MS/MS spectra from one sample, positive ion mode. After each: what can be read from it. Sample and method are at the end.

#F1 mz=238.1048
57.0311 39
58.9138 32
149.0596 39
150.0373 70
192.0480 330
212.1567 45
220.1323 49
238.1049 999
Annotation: The ion is C10H17NNaO4+. This ion alone may not settle the call. It comes off at 1.8 min.

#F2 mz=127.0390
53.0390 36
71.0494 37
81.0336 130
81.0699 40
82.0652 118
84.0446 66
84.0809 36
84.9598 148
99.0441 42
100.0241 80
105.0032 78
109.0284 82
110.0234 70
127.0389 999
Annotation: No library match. No confident formula. Precursor loses H2O to 109.0284, CO to 99.0441, CH2O2 to 81.0336, C2H2O3 to 53.0390. Fragments with one fitting formula: 109.0284 C6H5O2+, 99.0441 C5H7O2+, 81.0336 C5H5O+, 71.0494 C4H7O+, 53.0390 C4H5+. It comes off at 1.8 min.

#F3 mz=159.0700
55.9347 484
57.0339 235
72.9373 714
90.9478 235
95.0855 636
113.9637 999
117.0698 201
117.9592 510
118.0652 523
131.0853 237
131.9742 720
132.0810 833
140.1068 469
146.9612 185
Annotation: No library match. No confident formula. Fragments with one fitting formula: 95.0855 C7H11+. It comes off at 1.6 min.

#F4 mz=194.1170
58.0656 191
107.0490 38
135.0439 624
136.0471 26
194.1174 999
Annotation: Tentatively (4-carboxyphenyl)methyl-trimethylazanium, C[N+](C)(C)Cc1ccc(C(=O)O)cc1 or a related isomer (C11H16NO2, [M]+). Confidence 0.52. It comes off at 1.7 min.
Chance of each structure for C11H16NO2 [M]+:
- 35% (4-carboxyphenyl)methyl-trimethylazanium, C[N+](C)(C)Cc1ccc(C(=O)O)cc1
- 6% (3-carboxyphenyl)methyl-trimethylazanium, C[N+](C)(C)Cc1cccc(C(=O)O)c1
- 59% not listed
Annotated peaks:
- 58.0656 = C3H8N+
- 107.0490 = C7H7O+
- 135.0439 = C8H7O2+
- 194.1174 = precursor

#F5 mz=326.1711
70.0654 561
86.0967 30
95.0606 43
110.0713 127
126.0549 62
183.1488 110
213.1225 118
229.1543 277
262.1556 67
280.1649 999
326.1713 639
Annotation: Likely formula C15H23N3O5 ([M+H]+, ion C15H24N3O5+). This scan alone may not settle the call. Confidence 0.78. It comes off at 1.8 min.
Annotated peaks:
- 70.0654 = C4H8N+
- 95.0606 = C5H7N2+
- 110.0713 = C5H8N3+
- 126.0549 = C6H8NO2+
- 183.1488 = C10H19N2O+
- 213.1225 = C10H17N2O3+
- 229.1543 = C11H21N2O3+
- 262.1556 = C14H20N3O2+
- 280.1649 = C14H22N3O3+
- 326.1713 = precursor

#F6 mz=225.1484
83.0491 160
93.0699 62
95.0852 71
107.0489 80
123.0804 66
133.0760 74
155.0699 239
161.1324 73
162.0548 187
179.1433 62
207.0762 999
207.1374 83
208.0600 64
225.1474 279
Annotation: Likely formula C13H20O3 ([M+H]+, ion C13H21O3+). Some main peaks are unassigned, so the spectrum may be mixed. It comes off at 1.6 min.

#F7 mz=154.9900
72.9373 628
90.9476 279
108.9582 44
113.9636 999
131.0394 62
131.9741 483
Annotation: Reads as inorganic or metal-containing ion. Confidence 0.80. It comes off at 1.6 min.

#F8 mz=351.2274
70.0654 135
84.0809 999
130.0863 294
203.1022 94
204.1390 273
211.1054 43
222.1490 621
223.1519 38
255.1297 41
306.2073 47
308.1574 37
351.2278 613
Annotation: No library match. Tentative formulas, best first: C19H31N2O4+, score 0.89. The first would be C19H30N2O4 as [M+H]+. Assuming C19H31N2O4+: fragments: 306.2073 C18H28NO3+, 222.1490 C13H20NO2+, 204.1390 C13H18NO+, 203.1022 C8H15N2O4+, 130.0863 C6H12NO2+, 84.0809 C5H10N+, 70.0654 C4H8N+. It comes off at 1.8 min.

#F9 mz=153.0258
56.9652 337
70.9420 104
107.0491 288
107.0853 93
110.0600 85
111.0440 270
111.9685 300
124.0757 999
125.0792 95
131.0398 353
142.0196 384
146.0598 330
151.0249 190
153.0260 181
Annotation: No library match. No confident formula. Fragments with one fitting formula: 107.0491 C7H7O+. It comes off at 1.7 min.

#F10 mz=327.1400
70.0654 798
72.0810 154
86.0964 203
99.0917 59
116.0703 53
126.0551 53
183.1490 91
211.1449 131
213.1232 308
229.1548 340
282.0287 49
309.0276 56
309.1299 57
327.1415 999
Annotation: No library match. Tentative formulas, best first: C11H23N2O9+, score 0.17. Fragments with one fitting formula: 126.0551 C6H8NO2+, 116.0703 C5H10NO2+, 99.0917 C5H11N2+, 86.0964 C5H12N+, 72.0810 C4H10N+, 70.0654 C4H8N+. Commonly read as 86.0964 (leucine or isoleucine immonium), 70.0654 (proline immonium), though other structures fit. It comes off at 1.6 min.

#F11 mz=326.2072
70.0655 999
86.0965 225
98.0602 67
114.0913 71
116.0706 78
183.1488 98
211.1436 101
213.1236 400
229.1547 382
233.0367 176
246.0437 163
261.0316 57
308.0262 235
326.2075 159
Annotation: Tentatively Ile-Pro-Pro, CCC(C)C(N)C(=O)N1CCCC1C(=O)N1CCCC1C(=O)O or a related isomer (C16H27N3O4, [M+H]+). Class: Polypeptides. Confidence 0.51. It comes off at 1.6 min.
Chance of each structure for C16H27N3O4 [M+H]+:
- 27% Ile-Pro-Pro, CCC(C)C(N)C(=O)N1CCCC1C(=O)N1CCCC1C(=O)O
- 21% Leu-Pro-Pro, CC(C)CC(N)C(=O)N1CCCC1C(=O)N1CCCC1C(=O)O
- 52% not listed
Annotated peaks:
- 70.0655 = C4H8N+
- 86.0965 = C5H12N+
- 98.0602 = C5H8NO+
- 114.0913 = C6H12NO+
- 116.0706 = C5H10NO2+
- 183.1488 = C10H19N2O+
- 211.1436 = C11H19N2O2+
- 213.1236 = C10H17N2O3+
- 229.1547 = C11H21N2O3+
- 326.2075 = precursor

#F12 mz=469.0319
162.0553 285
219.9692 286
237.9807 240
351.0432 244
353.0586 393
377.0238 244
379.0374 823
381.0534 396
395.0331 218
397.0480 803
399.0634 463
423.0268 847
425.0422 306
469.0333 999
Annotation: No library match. No confident formula. Precursor loses CO2 to 425.0422, CH2O2 to 423.0268, C2H2O3 to 395.0331. It comes off at 1.7 min.

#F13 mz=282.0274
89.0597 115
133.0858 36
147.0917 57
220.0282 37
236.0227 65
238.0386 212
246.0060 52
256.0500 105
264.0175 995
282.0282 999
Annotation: Reads as metal adduct ion. Confidence 0.64. It comes off at 1.8 min.

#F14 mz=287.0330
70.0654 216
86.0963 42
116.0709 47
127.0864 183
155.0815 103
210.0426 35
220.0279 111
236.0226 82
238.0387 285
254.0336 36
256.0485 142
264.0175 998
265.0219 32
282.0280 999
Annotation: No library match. No confident formula. Fragments with one fitting formula: 70.0654 C4H8N+. Commonly read as 70.0654 (proline immonium), though other structures fit. It comes off at 1.7 min.

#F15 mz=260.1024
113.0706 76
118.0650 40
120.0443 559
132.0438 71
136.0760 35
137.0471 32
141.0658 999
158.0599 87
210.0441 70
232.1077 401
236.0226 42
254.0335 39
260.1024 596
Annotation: Ion formula probably C13H14N3O3+. Confidence 0.60. It comes off at 1.6 min.
Annotated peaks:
- 113.0706 = C5H9N2O+
- 120.0443 = C7H6NO+
- 132.0438 = C8H6NO+
- 141.0658 = C6H9N2O2+
- 158.0599 = C10H8NO+
- 232.1077 = C12H14N3O2+
- 260.1024 = precursor

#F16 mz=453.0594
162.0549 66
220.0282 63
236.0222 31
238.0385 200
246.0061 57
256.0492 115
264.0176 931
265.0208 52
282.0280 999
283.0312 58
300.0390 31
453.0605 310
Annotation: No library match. Tentative formulas, best first: C18H17N2O10S+, score 0.85. The first would be C18H16N2O10S as [M+H]+. Assuming C18H17N2O10S+: main product ions: 282.0280 C8H12NO8S+, 264.0176 C8H10NO7S+, 246.0061 C8H8NO6S+, 220.0282 C7H10NO5S+, 162.0549 C9H8NO2+. It comes off at 1.7 min.

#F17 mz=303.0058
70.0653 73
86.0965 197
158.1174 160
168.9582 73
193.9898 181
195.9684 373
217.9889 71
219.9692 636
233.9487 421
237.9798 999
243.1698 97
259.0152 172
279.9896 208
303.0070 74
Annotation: Reads as inorganic or metal-containing ion. Confidence 0.80. It comes off at 1.7 min.

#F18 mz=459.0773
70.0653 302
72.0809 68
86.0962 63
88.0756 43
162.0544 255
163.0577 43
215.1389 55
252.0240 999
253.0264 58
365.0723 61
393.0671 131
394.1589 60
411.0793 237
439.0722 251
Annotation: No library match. No confident formula. Precursor loses HF to 439.0722. Fragments with one fitting formula: 86.0962 C5H12N+, 72.0809 C4H10N+, 70.0653 C4H8N+. Commonly read as 70.0653 (proline immonium), though other structures fit. It comes off at 1.7 min.

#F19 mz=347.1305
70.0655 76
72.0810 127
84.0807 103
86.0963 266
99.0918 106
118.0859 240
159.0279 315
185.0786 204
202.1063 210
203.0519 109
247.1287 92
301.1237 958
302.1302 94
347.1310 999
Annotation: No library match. No confident formula. Precursor loses C6H10O5 to 185.0786. Fragments with one fitting formula: 118.0859 C5H12NO2+, 99.0918 C5H11N2+, 86.0963 C5H12N+, 84.0807 C5H10N+, 72.0810 C4H10N+, 70.0655 C4H8N+. Commonly read as 86.0963 (leucine or isoleucine immonium), though other structures fit. It comes off at 1.8 min.

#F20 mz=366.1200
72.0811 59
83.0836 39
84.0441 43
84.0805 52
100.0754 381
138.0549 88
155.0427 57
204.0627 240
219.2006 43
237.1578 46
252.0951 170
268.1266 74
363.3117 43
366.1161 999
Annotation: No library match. No confident formula. Fragments with one fitting formula: 138.0549 C7H8NO2+, 100.0754 C5H10NO+, 84.0805 C5H10N+, 84.0441 C4H6NO+, 72.0811 C4H10N+. It comes off at 1.8 min.

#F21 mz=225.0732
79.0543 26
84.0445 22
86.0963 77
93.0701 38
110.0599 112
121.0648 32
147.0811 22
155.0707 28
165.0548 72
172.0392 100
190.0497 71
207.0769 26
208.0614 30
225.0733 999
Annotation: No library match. No confident formula. Fragments with one fitting formula: 155.0707 C8H11O3+, 93.0701 C7H9+, 84.0445 C4H6NO+, 79.0543 C6H7+. Commonly read as 84.0445 (glutamate or glutamine fragment), though other structures fit. It comes off at 1.8 min.

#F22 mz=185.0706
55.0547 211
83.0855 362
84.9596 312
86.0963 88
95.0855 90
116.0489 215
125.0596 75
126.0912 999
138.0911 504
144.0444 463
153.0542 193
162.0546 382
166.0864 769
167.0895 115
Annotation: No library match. No confident formula. Fragments with one fitting formula: 116.0489 C8H6N+, 95.0855 C7H11+, 83.0855 C6H11+, 55.0547 C4H7+. It comes off at 1.8 min.

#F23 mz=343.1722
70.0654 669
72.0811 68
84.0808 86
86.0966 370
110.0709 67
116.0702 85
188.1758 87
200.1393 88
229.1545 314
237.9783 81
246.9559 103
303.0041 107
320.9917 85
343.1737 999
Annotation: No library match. Tentative formulas, best first: C13H23N6O5+, score 0.26. Fragments with one fitting formula: 116.0702 C5H10NO2+, 110.0709 C5H8N3+, 86.0966 C5H12N+, 84.0808 C5H10N+, 72.0811 C4H10N+, 70.0654 C4H8N+. Commonly read as 86.0966 (leucine or isoleucine immonium), 70.0654 (proline immonium), though other structures fit. It comes off at 1.7 min.

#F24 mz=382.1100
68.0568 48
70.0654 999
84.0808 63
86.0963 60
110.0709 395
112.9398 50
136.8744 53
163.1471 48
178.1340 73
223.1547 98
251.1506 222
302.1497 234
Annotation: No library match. No confident formula. Fragments with one fitting formula: 110.0709 C5H8N3+, 86.0963 C5H12N+, 84.0808 C5H10N+, 70.0654 C4H8N+. Commonly read as 110.0709 (histidine immonium), 70.0654 (proline immonium), though other structures fit. It comes off at 1.8 min.

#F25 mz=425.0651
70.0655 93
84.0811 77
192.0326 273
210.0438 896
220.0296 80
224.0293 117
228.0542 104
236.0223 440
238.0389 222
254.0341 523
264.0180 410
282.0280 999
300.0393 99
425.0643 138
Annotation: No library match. No confident formula. Fragments with one fitting formula: 84.0811 C5H10N+, 70.0655 C4H8N+. It comes off at 1.6 min.

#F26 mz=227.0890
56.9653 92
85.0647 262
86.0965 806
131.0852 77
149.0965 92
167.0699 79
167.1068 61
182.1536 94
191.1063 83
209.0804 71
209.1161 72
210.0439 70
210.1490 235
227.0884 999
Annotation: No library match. No confident formula. Fragments with one fitting formula: 85.0647 C5H9O+. It comes off at 1.6 min.

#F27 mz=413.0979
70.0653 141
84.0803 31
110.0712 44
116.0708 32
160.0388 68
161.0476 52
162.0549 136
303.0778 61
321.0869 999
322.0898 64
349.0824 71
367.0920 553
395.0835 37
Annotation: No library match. No confident formula. Precursor loses CH2O2 to 367.0920. Fragments with one fitting formula: 70.0653 C4H8N+. It comes off at 1.7 min.

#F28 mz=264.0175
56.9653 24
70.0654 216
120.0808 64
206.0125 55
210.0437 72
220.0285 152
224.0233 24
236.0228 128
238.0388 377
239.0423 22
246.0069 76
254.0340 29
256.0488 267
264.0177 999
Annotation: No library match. No confident formula. Precursor loses H2O to 246.0069, CO to 236.0228, CO2 to 220.0285. Fragments with one fitting formula: 70.0654 C4H8N+. Commonly read as 70.0654 (proline immonium), though other structures fit. It comes off at 1.6 min.

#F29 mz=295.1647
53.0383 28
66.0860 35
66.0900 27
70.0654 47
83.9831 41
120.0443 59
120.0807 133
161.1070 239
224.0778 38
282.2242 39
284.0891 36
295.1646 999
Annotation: Likely H-Tyr-Leu-OH, CC(C)CC(NC(=O)C(N)Cc1ccc(O)cc1)C(=O)O or a close isomer (C15H22N2O4, [M+H]+). Class: Carboxylic acids and derivatives. This scan alone may not settle the call. Confidence 0.85. It comes off at 1.8 min.
Chance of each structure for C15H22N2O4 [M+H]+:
- 33% H-Tyr-Leu-OH, CC(C)CC(NC(=O)C(N)Cc1ccc(O)cc1)C(=O)O
- 8% H-Tyr-Ile-OH, CCC(C)C(NC(=O)C(N)Cc1ccc(O)cc1)C(=O)O
- 59% not listed
Annotated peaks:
- 53.0383 = C4H5+
- 70.0654 = C4H8N+
- 120.0443 = C7H6NO+
- 120.0807 = C8H10N+
- 161.1070 = C10H13N2+
- 295.1646 = precursor

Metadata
Species: Homo sapiens
MS platform: Q Exactive
Preparation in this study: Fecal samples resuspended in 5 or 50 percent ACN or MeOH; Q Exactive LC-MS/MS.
Material: feces
Extract: 5% acetonitrile
Title: Fecal characterization test dataset
